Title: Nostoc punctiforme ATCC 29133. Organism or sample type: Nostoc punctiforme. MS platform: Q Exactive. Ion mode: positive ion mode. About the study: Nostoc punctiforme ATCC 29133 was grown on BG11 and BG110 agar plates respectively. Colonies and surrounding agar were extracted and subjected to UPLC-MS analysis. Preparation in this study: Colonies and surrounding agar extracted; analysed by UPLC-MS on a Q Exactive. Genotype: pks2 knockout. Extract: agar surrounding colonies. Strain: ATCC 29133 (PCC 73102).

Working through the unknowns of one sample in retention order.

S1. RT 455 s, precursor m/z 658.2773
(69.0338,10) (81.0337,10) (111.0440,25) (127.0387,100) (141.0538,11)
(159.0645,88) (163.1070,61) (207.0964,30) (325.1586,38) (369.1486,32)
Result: Low-mass fragments fit 163.1070 C6H15N2O3+, 111.0440 C6H7O2+, 81.0337 C5H5O+, 69.0338 C4H5O+.

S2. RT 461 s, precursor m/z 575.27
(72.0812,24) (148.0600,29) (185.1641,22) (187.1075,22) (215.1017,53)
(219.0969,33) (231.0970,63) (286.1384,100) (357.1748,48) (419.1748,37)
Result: Low-mass fragments fit 72.0812 C4H10N+.

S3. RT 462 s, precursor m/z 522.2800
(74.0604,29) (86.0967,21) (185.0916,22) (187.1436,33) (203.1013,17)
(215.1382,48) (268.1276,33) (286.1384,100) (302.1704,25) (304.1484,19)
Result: Low-mass fragments fit 86.0967 C5H12N+, 74.0604 C3H8NO+. Often a marker: 86.0967 (leucine or isoleucine immonium); isomers are possible.

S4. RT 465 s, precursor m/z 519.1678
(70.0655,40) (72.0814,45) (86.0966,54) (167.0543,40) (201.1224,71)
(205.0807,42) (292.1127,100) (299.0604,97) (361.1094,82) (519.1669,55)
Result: Low-mass fragments fit 86.0966 C5H12N+, 72.0814 C4H10N+, 70.0655 C4H8N+. Often a marker: 86.0966 (leucine or isoleucine immonium), 70.0655 (proline immonium); isomers are possible.

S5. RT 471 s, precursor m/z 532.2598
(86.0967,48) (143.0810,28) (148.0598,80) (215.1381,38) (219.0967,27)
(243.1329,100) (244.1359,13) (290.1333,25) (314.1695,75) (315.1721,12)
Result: Low-mass fragments fit 143.0810 C6H11N2O2+, 86.0967 C5H12N+. Often a marker: 86.0967 (leucine or isoleucine immonium); isomers are possible.

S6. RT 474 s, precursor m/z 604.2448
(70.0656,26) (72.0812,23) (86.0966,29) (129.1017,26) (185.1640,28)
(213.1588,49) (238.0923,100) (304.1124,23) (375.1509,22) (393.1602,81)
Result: Low-mass fragments fit 86.0966 C5H12N+, 72.0812 C4H10N+, 70.0656 C4H8N+. Often a marker: 86.0966 (leucine or isoleucine immonium), 70.0656 (proline immonium); isomers are possible.

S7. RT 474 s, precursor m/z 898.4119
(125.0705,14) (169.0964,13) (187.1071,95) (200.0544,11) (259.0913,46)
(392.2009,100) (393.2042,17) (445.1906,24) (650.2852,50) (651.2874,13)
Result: Unassigned.

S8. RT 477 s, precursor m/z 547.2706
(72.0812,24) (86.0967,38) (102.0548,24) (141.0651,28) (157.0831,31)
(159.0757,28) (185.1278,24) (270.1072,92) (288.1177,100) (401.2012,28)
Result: Low-mass fragments fit 159.0757 C6H11N2O3+, 141.0651 C6H9N2O2+, 102.0548 C4H8NO2+, 86.0967 C5H12N+, 72.0812 C4H10N+. Often a marker: 86.0967 (leucine or isoleucine immonium); isomers are possible.
